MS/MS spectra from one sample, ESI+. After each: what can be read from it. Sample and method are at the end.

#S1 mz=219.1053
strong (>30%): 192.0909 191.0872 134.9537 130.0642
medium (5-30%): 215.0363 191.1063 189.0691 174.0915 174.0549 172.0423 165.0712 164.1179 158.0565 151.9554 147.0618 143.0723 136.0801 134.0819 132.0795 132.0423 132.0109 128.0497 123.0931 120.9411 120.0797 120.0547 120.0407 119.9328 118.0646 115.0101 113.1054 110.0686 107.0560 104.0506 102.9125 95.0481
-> Not annotated. RT = 136 s

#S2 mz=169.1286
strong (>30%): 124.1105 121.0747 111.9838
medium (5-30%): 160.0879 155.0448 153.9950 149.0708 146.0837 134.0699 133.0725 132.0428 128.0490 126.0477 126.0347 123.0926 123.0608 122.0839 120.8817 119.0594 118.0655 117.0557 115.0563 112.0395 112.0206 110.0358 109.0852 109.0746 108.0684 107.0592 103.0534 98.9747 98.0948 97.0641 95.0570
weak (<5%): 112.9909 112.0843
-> Unassigned. RT = 137 s

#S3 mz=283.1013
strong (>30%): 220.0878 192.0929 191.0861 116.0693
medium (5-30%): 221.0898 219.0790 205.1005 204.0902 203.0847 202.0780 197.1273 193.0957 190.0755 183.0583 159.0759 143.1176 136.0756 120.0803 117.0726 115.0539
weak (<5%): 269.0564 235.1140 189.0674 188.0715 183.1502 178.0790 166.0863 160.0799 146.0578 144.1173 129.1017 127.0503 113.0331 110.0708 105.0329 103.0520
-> The ion is C14H16N2NaO3+. Another ion of the same compound would help confirm this. RT = 142 s

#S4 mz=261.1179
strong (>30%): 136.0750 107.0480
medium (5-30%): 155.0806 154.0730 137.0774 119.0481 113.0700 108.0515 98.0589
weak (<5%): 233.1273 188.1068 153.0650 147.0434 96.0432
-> [M+H]+ of C14H16N2O3; probably cyclo(tyrosyl-prolyl), O=C1NC(Cc2ccc(O)cc2)C(=O)N2CCCC12 or a near isomer. Likely class: Carboxylic acids and derivatives. Confidence 0.87. RT = 143 s.
Candidates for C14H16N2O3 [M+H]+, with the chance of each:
cyclo(tyrosyl-prolyl), O=C1NC(Cc2ccc(O)cc2)C(=O)N2CCCC12: 0.87
O=C1NC2CCCN(C2=O)C1Cc1ccc(O)cc1: 0.04
other: 0.09
Peak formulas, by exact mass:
m/z 96.0432 C5H6NO+
m/z 98.0589 C5H8NO+
m/z 107.0480 C7H7O+
m/z 113.0700 C5H9N2O+
m/z 119.0481 C8H7O+
m/z 136.0750 C8H10NO+
m/z 147.0434 C9H7O2+
m/z 155.0806 C7H11N2O2+

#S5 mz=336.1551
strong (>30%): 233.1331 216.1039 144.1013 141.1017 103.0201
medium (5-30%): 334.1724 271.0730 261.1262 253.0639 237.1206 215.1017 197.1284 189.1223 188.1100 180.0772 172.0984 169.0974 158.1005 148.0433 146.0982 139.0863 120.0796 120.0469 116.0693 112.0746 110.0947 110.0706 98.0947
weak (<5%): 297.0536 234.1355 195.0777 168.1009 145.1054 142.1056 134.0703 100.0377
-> Ranked ion formulas (unconfirmed): C13H26N3O5S+ 0.33. Fragments with one fitting formula: 116.0693 C5H10NO2+, 98.0947 C6H12N+. RT = 151 s

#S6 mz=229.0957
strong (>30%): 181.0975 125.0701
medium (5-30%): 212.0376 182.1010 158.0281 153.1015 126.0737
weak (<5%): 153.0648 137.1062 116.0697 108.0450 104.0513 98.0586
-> Tentatively cyclo(methionylpropyl), CSCCC1NC(=O)C2CCCN2C1=O or a related isomer (C10H16N2O2S, [M+H]+). Confidence 0.56. RT = 165 s.
Candidates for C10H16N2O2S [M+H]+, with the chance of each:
cyclo(methionylpropyl), CSCCC1NC(=O)C2CCCN2C1=O: 0.56
other: 0.44
Peak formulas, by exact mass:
m/z 98.0586 C5H8NO+
m/z 125.0701 C6H9N2O+
m/z 153.1015 C8H13N2O+
m/z 181.0975 C9H13N2O2+

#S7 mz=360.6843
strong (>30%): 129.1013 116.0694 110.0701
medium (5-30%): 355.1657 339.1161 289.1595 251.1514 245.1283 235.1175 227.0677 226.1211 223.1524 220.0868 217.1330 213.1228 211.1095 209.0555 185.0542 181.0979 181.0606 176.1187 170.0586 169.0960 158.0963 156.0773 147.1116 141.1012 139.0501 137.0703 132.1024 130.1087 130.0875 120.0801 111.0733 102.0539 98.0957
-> Fragments with one fitting formula: 116.0694 C5H10NO2+, 102.0539 C4H8NO2+, 98.0957 C6H12N+. RT = 196 s

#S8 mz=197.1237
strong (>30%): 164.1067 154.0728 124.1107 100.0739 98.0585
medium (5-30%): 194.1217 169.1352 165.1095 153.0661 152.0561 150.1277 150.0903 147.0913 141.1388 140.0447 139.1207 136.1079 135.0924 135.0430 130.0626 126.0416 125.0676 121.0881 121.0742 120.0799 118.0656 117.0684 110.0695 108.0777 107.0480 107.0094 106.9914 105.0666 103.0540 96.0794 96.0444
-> Best ion formula, uncertain: C5H17N4O4+. May be an in-source fragment. RT = 197 s

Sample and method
Species: Photorhabdus or Xenorhabdus
MS platform: impact
Preparation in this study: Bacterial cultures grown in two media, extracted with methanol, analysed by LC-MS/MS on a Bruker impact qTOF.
Study design: A screen of 114 Photorhabdus and Xenorhabdus strains from Thailand, each extracted with methanol after growth in two different media. The aim is to profile the secondary metabolites of the strains.
Extract: methanol
Material: bacterial culture extract
Method: Bruker impact qTOF LC-MS/MS
Project: PhotoXeno Thai screen
Accession: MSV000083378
